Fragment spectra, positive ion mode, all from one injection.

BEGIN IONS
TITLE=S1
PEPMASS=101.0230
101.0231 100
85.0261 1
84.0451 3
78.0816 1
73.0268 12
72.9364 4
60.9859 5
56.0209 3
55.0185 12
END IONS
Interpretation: Ion formula C4H5O3+; adduct and structure open. A better scan would help confirm this. RT = 150 s

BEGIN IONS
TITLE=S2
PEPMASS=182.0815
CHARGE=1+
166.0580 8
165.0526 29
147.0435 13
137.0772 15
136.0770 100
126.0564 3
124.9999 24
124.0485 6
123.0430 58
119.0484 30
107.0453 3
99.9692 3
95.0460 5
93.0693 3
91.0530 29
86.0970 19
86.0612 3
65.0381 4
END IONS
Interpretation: Ion formula C9H12NO3+; adduct and structure open. A better scan would help confirm this. RT = 151 s

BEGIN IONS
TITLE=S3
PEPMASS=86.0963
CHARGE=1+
86.0967 74 C5H12N+ (precursor)
71.0801 3
70.0729 23
69.0699 91 C5H9+
61.0074 5
60.9866 14
58.0641 50 C3H8N+
58.0401 2
57.0570 100
56.0499 15 C3H6N+
END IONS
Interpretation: Likely formula C5H11N ([M+H]+, ion C5H12N+). RT = 153 s.
Chance of each structure for C5H11N [M+H]+: 0.06 pentan-2-imine, CCCC(C)=N | 0.06 2-methylbutan-1-imine, CCC(C)C=N | 0.88 none of these

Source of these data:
Source given for the study: Homo sapiens
Instrument: 6545 Q-TOF LC/MS
Project: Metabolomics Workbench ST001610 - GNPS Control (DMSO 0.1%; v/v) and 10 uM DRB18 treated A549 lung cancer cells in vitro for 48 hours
